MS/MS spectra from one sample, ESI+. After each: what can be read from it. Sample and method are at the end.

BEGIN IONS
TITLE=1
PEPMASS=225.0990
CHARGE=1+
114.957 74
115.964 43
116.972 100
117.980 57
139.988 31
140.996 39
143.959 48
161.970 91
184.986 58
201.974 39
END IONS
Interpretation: Likely inorganic or metal-containing ion. A better scan would help confirm this. RT = 8.3 min

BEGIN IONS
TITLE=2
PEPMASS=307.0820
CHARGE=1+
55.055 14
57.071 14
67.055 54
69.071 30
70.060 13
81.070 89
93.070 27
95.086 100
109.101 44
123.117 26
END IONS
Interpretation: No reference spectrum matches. Tentative formulas, best first: C15H15O7+ (81% of fragment height). Under C15H15O7+: assigned ions: 95.086 C7H11+, 93.070 C7H9+, 81.070 C6H9+, 69.071 C5H9+, 67.055 C5H7+, 57.071 C4H9+, 55.055 C4H7+. RT = 8.3 min

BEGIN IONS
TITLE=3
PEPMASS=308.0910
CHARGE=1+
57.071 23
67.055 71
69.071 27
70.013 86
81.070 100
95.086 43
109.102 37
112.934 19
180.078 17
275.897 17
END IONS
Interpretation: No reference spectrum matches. Formula: undetermined. By mass alone: 109.102 C8H13+, 95.086 C7H11+, 81.070 C6H9+, 69.071 C5H9+, 67.055 C5H7+, 57.071 C4H9+. RT = 8.3 min

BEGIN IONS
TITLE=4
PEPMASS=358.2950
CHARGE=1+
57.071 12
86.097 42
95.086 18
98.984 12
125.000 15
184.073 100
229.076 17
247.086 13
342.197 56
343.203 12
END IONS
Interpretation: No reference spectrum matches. Formula: undetermined. By mass alone: 95.086 C7H11+, 86.097 C5H12N+, 57.071 C4H9+. RT = 8.3 min

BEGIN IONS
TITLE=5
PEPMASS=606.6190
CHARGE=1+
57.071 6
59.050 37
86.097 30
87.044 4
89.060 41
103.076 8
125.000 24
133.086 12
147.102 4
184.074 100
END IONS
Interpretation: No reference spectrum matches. Formula: undetermined. By mass alone: 89.060 C4H9O2+, 86.097 C5H12N+, 59.050 C3H7O+, 57.071 C4H9+. Often a marker: 89.060 (polyethylene glycol unit); isomers are possible. RT = 8.3 min

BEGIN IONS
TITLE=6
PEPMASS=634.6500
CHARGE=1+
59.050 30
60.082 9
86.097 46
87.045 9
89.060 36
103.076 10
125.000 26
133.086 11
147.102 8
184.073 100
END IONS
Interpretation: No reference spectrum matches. Formula: undetermined. By mass alone: 89.060 C4H9O2+, 87.045 C4H7O2+, 86.097 C5H12N+, 60.082 C3H10N+, 59.050 C3H7O+. Often a marker: 89.060 (polyethylene glycol unit); isomers are possible. RT = 8.3 min

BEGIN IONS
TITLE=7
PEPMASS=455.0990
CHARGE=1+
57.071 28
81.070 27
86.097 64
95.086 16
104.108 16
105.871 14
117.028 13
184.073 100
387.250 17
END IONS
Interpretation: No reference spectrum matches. Formula: undetermined. By mass alone: 104.108 C5H14NO+, 95.086 C7H11+, 86.097 C5H12N+, 81.070 C6H9+, 57.071 C4H9+. Often a marker: 104.108 (choline); isomers are possible. RT = 8.3 min

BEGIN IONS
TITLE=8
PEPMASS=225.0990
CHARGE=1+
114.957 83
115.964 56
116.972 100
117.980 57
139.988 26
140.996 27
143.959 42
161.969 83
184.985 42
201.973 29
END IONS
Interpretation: Likely inorganic or metal-containing ion. A better scan would help confirm this. RT = 8.3 min

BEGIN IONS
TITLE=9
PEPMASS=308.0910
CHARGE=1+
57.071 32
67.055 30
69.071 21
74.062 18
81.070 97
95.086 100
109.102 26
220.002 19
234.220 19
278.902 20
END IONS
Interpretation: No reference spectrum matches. Tentative formulas, best first: C18H14NO4+ (77% of fragment height); C10H18N3O6S+ (77% of fragment height). By mass alone: 109.102 C8H13+, 95.086 C7H11+, 81.070 C6H9+, 69.071 C5H9+, 67.055 C5H7+, 57.071 C4H9+. RT = 8.3 min

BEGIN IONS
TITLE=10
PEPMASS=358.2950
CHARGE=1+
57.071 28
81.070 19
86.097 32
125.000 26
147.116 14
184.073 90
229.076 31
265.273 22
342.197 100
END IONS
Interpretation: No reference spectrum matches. Formula: undetermined. By mass alone: 86.097 C5H12N+, 81.070 C6H9+, 57.071 C4H9+. RT = 8.3 min

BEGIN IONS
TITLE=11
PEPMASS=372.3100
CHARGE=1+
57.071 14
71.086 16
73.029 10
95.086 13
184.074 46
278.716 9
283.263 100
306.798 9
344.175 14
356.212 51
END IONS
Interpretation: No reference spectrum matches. Formula: undetermined. By mass alone: 95.086 C7H11+, 73.029 C3H5O2+, 71.086 C5H11+, 57.071 C4H9+. RT = 8.3 min

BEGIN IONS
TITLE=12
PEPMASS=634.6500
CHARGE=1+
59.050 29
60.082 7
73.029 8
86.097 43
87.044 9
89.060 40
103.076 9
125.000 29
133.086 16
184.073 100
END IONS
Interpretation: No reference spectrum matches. Formula: undetermined. By mass alone: 89.060 C4H9O2+, 87.044 C4H7O2+, 86.097 C5H12N+, 73.029 C3H5O2+, 60.082 C3H10N+, 59.050 C3H7O+. Often a marker: 89.060 (polyethylene glycol unit); isomers are possible. RT = 8.3 min

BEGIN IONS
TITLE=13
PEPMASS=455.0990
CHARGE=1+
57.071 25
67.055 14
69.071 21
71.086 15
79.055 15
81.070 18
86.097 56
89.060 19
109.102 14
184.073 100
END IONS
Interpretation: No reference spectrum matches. Formula: undetermined. By mass alone: 109.102 C8H13+, 89.060 C4H9O2+, 86.097 C5H12N+, 81.070 C6H9+, 79.055 C6H7+, 71.086 C5H11+, 69.071 C5H9+, 67.055 C5H7+, 57.071 C4H9+. Often a marker: 89.060 (polyethylene glycol unit); isomers are possible. RT = 8.3 min

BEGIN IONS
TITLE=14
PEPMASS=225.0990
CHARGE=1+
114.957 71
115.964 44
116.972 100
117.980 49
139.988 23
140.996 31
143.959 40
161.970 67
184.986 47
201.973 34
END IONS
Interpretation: Likely inorganic or metal-containing ion. A better scan would help confirm this. RT = 8.3 min

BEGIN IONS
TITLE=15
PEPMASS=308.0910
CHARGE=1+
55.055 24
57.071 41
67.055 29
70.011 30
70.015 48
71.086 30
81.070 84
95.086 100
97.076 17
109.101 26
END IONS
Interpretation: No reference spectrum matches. Tentative formulas, best first: C13H15ClN5O2+ (91% of fragment height). By mass alone: 97.076 C5H9N2+, 95.086 C7H11+, 81.070 C6H9+, 71.086 C5H11+, 67.055 C5H7+, 57.071 C4H9+, 55.055 C4H7+. RT = 8.3 min

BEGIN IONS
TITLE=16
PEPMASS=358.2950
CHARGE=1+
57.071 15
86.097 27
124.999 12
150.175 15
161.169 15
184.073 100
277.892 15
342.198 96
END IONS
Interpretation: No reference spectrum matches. Formula: undetermined. By mass alone: 86.097 C5H12N+, 57.071 C4H9+. RT = 8.3 min

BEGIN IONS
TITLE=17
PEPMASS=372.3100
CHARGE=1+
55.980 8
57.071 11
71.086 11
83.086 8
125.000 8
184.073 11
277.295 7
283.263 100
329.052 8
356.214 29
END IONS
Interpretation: Best ion formula, uncertain: C21H42NO4+. RT = 8.3 min.
Peak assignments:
  m/z 57.071 C4H9+
  m/z 71.086 C5H11+
  m/z 83.086 C6H11+
  m/z 283.263 C18H35O2+ loss of C3H7NO2

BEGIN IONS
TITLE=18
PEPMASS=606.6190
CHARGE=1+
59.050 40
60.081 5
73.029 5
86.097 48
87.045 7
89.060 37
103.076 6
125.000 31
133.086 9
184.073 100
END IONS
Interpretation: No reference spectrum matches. Formula: undetermined. By mass alone: 89.060 C4H9O2+, 87.045 C4H7O2+, 86.097 C5H12N+, 73.029 C3H5O2+, 60.081 C3H10N+, 59.050 C3H7O+. Often a marker: 89.060 (polyethylene glycol unit); isomers are possible. RT = 8.3 min

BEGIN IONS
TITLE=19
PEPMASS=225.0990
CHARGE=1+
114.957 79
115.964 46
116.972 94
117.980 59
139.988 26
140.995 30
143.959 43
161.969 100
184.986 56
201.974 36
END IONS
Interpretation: Likely inorganic or metal-containing ion. A better scan would help confirm this. RT = 8.3 min

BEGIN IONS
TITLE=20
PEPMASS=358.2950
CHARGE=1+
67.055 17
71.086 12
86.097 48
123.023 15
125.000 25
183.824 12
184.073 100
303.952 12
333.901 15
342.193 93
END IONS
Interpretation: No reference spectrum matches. Formula: undetermined. By mass alone: 86.097 C5H12N+, 71.086 C5H11+, 67.055 C5H7+. RT = 8.4 min

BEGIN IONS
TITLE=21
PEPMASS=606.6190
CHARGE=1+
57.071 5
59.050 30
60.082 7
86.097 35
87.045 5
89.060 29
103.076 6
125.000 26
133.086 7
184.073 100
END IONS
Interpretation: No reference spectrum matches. Formula: undetermined. By mass alone: 89.060 C4H9O2+, 86.097 C5H12N+, 60.082 C3H10N+, 59.050 C3H7O+. Often a marker: 89.060 (polyethylene glycol unit); isomers are possible. RT = 8.4 min

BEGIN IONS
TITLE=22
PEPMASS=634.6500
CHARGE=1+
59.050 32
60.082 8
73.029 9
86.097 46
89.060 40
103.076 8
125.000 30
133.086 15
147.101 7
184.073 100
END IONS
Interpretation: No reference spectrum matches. Formula: undetermined. By mass alone: 89.060 C4H9O2+, 86.097 C5H12N+, 73.029 C3H5O2+, 60.082 C3H10N+, 59.050 C3H7O+. Often a marker: 89.060 (polyethylene glycol unit); isomers are possible. RT = 8.4 min

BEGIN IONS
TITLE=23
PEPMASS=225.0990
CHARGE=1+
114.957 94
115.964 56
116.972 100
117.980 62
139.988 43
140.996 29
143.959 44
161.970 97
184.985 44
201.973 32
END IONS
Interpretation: Likely inorganic or metal-containing ion. A better scan would help confirm this. RT = 8.4 min

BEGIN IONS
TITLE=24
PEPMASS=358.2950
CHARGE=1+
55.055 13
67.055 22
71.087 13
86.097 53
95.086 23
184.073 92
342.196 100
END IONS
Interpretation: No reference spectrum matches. Formula: undetermined. By mass alone: 95.086 C7H11+, 86.097 C5H12N+, 71.087 C5H11+, 67.055 C5H7+, 55.055 C4H7+. RT = 8.4 min

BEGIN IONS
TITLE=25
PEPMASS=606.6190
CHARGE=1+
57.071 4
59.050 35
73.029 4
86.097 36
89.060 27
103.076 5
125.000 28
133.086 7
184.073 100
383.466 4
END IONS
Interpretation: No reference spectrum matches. Formula: undetermined. By mass alone: 89.060 C4H9O2+, 86.097 C5H12N+, 59.050 C3H7O+. Often a marker: 89.060 (polyethylene glycol unit); isomers are possible. RT = 8.4 min

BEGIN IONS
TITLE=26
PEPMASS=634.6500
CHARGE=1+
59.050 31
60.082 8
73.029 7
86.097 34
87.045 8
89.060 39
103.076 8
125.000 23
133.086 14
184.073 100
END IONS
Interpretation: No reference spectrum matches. Formula: undetermined. By mass alone: 89.060 C4H9O2+, 87.045 C4H7O2+, 86.097 C5H12N+, 73.029 C3H5O2+, 60.082 C3H10N+, 59.050 C3H7O+. Often a marker: 89.060 (polyethylene glycol unit); isomers are possible. RT = 8.4 min

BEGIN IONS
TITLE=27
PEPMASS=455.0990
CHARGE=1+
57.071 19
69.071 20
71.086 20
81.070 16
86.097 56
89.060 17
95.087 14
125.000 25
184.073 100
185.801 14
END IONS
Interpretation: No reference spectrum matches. Formula: undetermined. By mass alone: 95.087 C7H11+, 89.060 C4H9O2+, 86.097 C5H12N+, 81.070 C6H9+, 71.086 C5H11+, 69.071 C5H9+, 57.071 C4H9+. Often a marker: 89.060 (polyethylene glycol unit); isomers are possible. RT = 8.4 min

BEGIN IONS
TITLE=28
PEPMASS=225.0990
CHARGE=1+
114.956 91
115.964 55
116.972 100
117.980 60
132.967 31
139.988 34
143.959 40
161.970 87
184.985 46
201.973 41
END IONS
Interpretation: Likely inorganic or metal-containing ion. A better scan would help confirm this. RT = 8.4 min

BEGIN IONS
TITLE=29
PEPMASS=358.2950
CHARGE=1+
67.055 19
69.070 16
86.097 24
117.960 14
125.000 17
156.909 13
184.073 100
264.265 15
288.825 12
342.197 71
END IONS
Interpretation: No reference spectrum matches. Formula: undetermined. By mass alone: 86.097 C5H12N+, 69.070 C5H9+, 67.055 C5H7+. RT = 8.4 min

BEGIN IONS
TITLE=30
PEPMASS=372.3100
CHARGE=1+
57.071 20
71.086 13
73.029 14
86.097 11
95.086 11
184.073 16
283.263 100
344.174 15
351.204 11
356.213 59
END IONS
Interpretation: Best ion formula, uncertain: C21H42NO4+. RT = 8.4 min.
Peak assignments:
  m/z 57.071 C4H9+
  m/z 71.086 C5H11+
  m/z 73.029 C3H5O2+
  m/z 86.097 C5H12N+
  m/z 95.086 C7H11+
  m/z 283.263 C18H35O2+ loss of C3H7NO2

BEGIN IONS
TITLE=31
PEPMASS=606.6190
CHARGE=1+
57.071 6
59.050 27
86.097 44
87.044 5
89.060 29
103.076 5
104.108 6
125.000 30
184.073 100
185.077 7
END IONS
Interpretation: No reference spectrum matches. Formula: undetermined. By mass alone: 104.108 C5H14NO+, 89.060 C4H9O2+, 87.044 C4H7O2+, 86.097 C5H12N+, 59.050 C3H7O+, 57.071 C4H9+. Often a marker: 89.060 (polyethylene glycol unit); isomers are possible. RT = 8.4 min

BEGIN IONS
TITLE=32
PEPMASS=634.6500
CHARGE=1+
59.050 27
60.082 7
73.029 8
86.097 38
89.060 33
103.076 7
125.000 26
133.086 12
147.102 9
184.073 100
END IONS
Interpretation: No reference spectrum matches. Formula: undetermined. By mass alone: 89.060 C4H9O2+, 86.097 C5H12N+, 73.029 C3H5O2+, 60.082 C3H10N+, 59.050 C3H7O+. Often a marker: 89.060 (polyethylene glycol unit); isomers are possible. RT = 8.4 min

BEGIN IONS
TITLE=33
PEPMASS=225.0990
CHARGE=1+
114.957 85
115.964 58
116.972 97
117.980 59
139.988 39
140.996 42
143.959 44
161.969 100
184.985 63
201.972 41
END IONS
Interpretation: Likely inorganic or metal-containing ion. A better scan would help confirm this. RT = 8.4 min

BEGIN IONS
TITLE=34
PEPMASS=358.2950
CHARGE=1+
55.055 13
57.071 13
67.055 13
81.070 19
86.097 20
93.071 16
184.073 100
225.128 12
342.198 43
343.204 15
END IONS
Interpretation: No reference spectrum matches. Formula: undetermined. By mass alone: 93.071 C7H9+, 86.097 C5H12N+, 81.070 C6H9+, 67.055 C5H7+, 57.071 C4H9+, 55.055 C4H7+. RT = 8.4 min

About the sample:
Organism: Papio
Instrument: Q Exactive
Study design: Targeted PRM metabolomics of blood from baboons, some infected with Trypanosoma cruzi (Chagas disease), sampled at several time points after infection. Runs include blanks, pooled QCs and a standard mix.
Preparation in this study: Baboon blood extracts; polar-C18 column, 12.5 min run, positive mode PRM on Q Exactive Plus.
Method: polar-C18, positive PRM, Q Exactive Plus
Material: blood
Project: Massive UTEP BB Pos PRM 04192019
